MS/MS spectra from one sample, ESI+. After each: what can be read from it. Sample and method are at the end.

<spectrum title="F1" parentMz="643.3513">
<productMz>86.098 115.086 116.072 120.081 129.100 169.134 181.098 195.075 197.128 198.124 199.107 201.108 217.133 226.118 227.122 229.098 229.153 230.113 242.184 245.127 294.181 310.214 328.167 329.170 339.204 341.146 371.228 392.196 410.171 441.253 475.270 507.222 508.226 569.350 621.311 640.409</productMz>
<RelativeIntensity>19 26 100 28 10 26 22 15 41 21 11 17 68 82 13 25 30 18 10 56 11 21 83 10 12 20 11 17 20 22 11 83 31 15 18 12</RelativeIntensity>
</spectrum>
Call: Fragments with one fitting formula: 120.081 C8H10N+, 116.072 C5H10NO2+. Often a marker: 120.081 (phenylalanine immonium); isomers are possible. Retention 4.4 min.

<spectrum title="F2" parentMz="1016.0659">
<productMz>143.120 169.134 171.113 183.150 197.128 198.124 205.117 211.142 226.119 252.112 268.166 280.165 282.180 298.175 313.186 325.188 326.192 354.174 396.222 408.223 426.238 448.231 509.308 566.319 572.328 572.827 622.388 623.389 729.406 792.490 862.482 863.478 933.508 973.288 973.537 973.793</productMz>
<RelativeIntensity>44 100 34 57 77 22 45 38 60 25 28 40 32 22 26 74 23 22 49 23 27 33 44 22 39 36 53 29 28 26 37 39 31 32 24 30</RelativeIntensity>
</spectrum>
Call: Fragments with one fitting formula: 169.134 C9H17N2O+. Retention 4.6 min.

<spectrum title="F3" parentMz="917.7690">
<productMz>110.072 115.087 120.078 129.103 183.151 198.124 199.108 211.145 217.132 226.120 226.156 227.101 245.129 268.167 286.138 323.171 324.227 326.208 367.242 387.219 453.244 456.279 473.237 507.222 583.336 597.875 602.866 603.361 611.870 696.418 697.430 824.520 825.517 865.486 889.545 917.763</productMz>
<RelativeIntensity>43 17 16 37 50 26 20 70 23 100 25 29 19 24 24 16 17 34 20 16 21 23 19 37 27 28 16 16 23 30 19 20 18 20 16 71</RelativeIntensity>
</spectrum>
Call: Fragments with one fitting formula: 129.103 C6H13N2O+, 115.087 C5H11N2O+. Retention 4.6 min.

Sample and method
Source: Homo sapiens
Instrument: maXis
This injection: method: positive ESI, C18 RP-UPLC, maXis Impact, 10 uL injection; clinical group: healthy; extract: methanol-water (4:1); material: breast milk
Repository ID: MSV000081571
